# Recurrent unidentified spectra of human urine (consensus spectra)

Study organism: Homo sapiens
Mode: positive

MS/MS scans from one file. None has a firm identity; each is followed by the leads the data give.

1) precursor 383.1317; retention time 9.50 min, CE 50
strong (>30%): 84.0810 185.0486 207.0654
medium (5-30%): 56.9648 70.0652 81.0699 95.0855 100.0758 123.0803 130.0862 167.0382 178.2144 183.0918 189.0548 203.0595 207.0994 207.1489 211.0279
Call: Low-mass fragments fit 130.0862 C6H12NO2+, 123.0803 C8H11O+, 100.0758 C5H10NO+, 95.0855 C7H11+, 84.0810 C5H10N+, 81.0699 C6H9+, 70.0652 C4H8N+. Commonly read as 84.0810 (lysine or pipecolate immonium), though other structures fit.

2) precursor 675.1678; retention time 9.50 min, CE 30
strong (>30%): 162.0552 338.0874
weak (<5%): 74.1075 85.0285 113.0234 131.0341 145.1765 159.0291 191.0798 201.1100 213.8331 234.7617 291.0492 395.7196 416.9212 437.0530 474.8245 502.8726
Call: Tentative composition C30H31N2O16+.
Peak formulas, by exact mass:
  m/z 338.0874 C15H16NO8+
  m/z 162.0552 C9H8NO2+
  m/z 85.0285 C4H5O2+

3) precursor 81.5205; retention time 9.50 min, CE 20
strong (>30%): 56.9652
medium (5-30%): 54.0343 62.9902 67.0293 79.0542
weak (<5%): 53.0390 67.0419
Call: Not annotated.

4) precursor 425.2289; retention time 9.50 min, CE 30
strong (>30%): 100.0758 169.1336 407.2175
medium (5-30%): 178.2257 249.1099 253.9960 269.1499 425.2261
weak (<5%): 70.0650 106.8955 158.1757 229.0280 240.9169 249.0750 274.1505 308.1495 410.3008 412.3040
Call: Mass differences fit H2O to 407.2175. Candidate ion formulas, none certain: C21H33N2O7+, score 0.85. Top candidate: [M+H]+ of C21H32N2O7. Assuming C21H33N2O7+: assigned ions: 407.2175 C21H31N2O6+, 308.1495 C16H22NO5+, 269.1499 C13H21N2O4+, 169.1336 C9H17N2O+, 100.0758 C5H10NO+, 70.0650 C4H8N+.

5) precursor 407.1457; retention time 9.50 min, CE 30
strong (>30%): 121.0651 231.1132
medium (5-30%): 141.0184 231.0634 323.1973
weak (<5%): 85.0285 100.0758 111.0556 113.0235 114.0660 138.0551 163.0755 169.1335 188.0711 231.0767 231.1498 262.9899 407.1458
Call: Tentative composition C19H23N2O8+.
Peak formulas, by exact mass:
  m/z 407.1458 precursor
  m/z 231.1132 C13H15N2O2+
  m/z 141.0184 C6H5O4+
  m/z 121.0651 C8H9O+

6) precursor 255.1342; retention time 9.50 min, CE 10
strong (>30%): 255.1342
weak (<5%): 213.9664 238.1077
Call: The ion is C12H19N2O4+. This scan alone may not settle the call.
Peak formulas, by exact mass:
  m/z 255.1342 precursor
  m/z 238.1077 C12H16NO4+

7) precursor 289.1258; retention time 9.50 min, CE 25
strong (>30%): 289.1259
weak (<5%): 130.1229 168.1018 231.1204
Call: Tentative composition C11H22NaO7+. This ion alone may not settle the call.

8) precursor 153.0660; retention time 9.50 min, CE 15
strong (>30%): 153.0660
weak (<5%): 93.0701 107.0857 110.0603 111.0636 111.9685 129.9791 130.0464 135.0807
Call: The ion is C7H9N2O2+.

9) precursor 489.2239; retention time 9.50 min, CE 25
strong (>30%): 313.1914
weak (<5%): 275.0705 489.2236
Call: Tentative composition C25H33N2O8+.
Peak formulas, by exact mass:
  m/z 489.2236 precursor
  m/z 313.1914 C19H25N2O2+

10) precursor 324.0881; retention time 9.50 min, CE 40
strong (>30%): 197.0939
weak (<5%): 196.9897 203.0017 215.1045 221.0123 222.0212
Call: Candidate ion formulas, none certain: C13H19NNaO5S+, score 0.12.

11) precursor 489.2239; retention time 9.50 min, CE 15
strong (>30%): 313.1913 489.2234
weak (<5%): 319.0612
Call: Tentative composition C25H33N2O8+.
Peak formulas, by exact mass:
  m/z 489.2234 precursor
  m/z 313.1913 C19H25N2O2+

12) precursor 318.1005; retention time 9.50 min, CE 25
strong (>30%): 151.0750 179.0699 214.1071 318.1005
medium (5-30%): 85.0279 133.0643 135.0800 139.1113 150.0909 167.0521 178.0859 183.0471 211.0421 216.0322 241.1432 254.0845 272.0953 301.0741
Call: Ion C13H20NO6S+, likely [M+H]+ of C13H19NO6S; structure open. Class: Carboxylic acids and derivatives.
Peak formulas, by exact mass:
  m/z 318.1005 precursor
  m/z 301.0741 C13H17O6S+
  m/z 272.0953 C12H18NO4S+
  m/z 254.0845 C12H16NO3S+
  m/z 216.0322 C8H10NO4S+
  m/z 214.1071 C10H16NO4+
  m/z 211.0421 C10H11O3S+
  m/z 183.0471 C9H11O2S+
  m/z 179.0699 C10H11O3+
  m/z 178.0859 C10H12NO2+
  m/z 167.0521 C9H11OS+
  m/z 151.0750 C9H11O2+
  m/z 150.0909 C9H12NO+
  m/z 139.1113 C9H15O+
  m/z 135.0800 C9H11O+
  m/z 133.0643 C9H9O+
  m/z 85.0279 C4H5O2+

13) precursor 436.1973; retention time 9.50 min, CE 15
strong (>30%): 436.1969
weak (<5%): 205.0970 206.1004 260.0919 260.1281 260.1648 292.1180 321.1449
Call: Ion C22H30NO8+, likely [M+H]+ of C22H29NO8; structure open. This scan alone may not settle the call.
Peak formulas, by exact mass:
  m/z 436.1969 precursor
  m/z 292.1180 C15H18NO5+
  m/z 260.1648 C16H22NO2+
  m/z 260.1281 C15H18NO3+
  m/z 260.0919 C14H14NO4+

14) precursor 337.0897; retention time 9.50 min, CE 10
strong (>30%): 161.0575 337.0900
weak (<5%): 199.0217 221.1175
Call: Ion C14H18NaO8+, likely [M+Na]+ of C14H18O8; structure open.
Peak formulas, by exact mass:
  m/z 337.0900 precursor
  m/z 199.0217 C6H8NaO6+
  m/z 161.0575 C8H10NaO2+
Chance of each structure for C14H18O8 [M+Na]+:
  tyrosol glucuronide, O=C(O)C1OC(Oc2ccc(CCO)cc2)C(O)C(O)C1O (0.18)
  COCc1ccc(OC2OC(C(=O)O)C(O)C(O)C2O)cc1 (in silico) (0.07)
  not listed (0.75)

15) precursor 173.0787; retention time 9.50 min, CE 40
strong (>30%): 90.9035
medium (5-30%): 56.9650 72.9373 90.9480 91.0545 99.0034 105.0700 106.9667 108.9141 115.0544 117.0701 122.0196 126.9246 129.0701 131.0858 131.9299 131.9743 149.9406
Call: No confident match or formula.

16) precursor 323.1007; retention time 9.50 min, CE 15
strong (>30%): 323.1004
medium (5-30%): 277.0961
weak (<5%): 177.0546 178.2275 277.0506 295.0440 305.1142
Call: Tentative composition C11H20N2O7P+.
Peak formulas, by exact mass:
  m/z 323.1004 precursor
  m/z 277.0961 C10H18N2O5P+
  m/z 177.0546 C10H9O3+
Chance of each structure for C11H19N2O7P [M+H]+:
  CC(C)(C)c1onc(OCP(=O)(O)O)c1CC(N)C(=O)O (0.37)
  not listed (0.63)

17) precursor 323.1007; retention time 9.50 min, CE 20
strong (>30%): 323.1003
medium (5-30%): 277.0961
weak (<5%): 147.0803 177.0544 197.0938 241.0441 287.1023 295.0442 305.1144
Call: Tentative composition C11H20N2O7P+.
Peak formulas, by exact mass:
  m/z 323.1003 precursor
  m/z 277.0961 C10H18N2O5P+
  m/z 197.0938 C7H18O4P+
  m/z 177.0544 C10H9O3+
  m/z 147.0803 C10H11O+
Chance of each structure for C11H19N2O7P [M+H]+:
  CC(C)(C)c1onc(OCP(=O)(O)O)c1CC(N)C(=O)O (0.37)
  not listed (0.63)

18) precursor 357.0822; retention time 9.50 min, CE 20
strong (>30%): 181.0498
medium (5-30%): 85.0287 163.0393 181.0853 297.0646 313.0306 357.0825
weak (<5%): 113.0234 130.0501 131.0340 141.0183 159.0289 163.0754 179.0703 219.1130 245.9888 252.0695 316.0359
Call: Tentatively O=C(O)C=Cc1ccc(O)c(OC2OC(C(=O)O)C(O)C(O)C2O)c1 or a related isomer (C15H16O10, [M+H]+).
Peak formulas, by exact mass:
  m/z 357.0825 precursor
  m/z 181.0853 C10H13O3+
  m/z 181.0498 C9H9O4+
  m/z 163.0393 C9H7O3+
  m/z 159.0289 C6H7O5+
  m/z 113.0234 C5H5O3+
  m/z 85.0287 C4H5O2+

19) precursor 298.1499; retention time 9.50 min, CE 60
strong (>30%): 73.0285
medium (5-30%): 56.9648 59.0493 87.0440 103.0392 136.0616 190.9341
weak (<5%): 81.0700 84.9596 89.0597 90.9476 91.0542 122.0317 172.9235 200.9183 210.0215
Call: Tentative composition C11H24NO8+. This spectrum alone may not be enough to confirm it.
Peak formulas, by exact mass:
  m/z 103.0392 C4H7O3+
  m/z 89.0597 C4H9O2+
  m/z 87.0440 C4H7O2+
  m/z 73.0285 C3H5O2+
  m/z 59.0493 C3H7O+
Chance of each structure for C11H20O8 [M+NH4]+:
  O=COCCOCCOCCOCCOCC(=O)O (in silico) (0.14)
  not listed (0.86)

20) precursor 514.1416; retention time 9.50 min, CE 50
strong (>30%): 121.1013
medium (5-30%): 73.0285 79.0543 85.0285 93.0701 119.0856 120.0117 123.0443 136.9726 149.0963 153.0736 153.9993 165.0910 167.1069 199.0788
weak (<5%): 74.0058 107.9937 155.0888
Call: Low-mass fragments fit 167.1069 C10H15O2+, 149.0963 C10H13O+, 123.0443 C7H7O2+, 121.1013 C9H13+, 119.0856 C9H11+, 93.0701 C7H9+, 85.0285 C4H5O2+, 79.0543 C6H7+, 73.0285 C3H5O2+. Candidate ion formulas, none certain: C19H32NO11S2+, score 0.28.

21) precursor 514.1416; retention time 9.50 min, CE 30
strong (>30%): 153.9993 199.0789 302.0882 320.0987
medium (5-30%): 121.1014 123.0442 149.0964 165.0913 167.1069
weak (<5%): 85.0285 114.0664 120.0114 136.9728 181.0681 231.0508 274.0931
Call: Low-mass fragments fit 167.1069 C10H15O2+, 165.0913 C10H13O2+, 149.0964 C10H13O+, 123.0442 C7H7O2+, 121.1014 C9H13+. Candidate ion formulas, none certain: C19H32NO11S2+, score 0.31.

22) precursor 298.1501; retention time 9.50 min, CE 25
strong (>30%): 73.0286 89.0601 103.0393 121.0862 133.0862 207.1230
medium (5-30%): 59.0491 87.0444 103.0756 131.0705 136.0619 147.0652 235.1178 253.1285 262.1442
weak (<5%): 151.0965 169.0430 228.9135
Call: Tentative composition C11H24NO8+.
Peak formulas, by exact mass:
  m/z 253.1285 C10H21O7+
  m/z 235.1178 C10H19O6+
  m/z 207.1230 C9H19O5+
  m/z 151.0965 C6H15O4+
  m/z 147.0652 C6H11O4+
  m/z 133.0862 C6H13O3+
  m/z 131.0705 C6H11O3+
  m/z 121.0862 C5H13O3+
  m/z 103.0756 C5H11O2+
  m/z 103.0393 C4H7O3+
  m/z 89.0601 C4H9O2+
  m/z 87.0444 C4H7O2+
  m/z 73.0286 C3H5O2+
  m/z 59.0491 C3H7O+
Chance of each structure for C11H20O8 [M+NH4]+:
  O=COCCOCCOCCOCCOCC(=O)O (in silico) (0.10)
  not listed (0.90)

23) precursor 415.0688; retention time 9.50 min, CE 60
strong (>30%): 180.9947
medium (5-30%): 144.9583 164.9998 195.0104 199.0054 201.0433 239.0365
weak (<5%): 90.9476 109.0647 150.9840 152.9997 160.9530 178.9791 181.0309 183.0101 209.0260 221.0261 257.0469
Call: Mass differences fit C6H8O6 to 239.0365. Candidate ion formulas, none certain: C15H22NaO8P2+, score 0.21.

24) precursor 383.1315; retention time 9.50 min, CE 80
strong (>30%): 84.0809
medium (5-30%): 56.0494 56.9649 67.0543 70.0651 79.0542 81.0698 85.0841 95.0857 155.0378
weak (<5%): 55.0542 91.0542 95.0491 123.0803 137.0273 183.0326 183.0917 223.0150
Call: Low-mass fragments fit 95.0857 C7H11+, 84.0809 C5H10N+, 81.0698 C6H9+, 79.0542 C6H7+, 70.0651 C4H8N+, 67.0543 C5H7+, 56.0494 C3H6N+. Commonly read as 84.0809 (lysine or pipecolate immonium), though other structures fit.

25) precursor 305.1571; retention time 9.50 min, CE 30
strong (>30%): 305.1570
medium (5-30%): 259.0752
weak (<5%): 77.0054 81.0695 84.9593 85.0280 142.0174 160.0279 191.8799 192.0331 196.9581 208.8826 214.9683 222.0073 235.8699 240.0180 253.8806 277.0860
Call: Unknown.
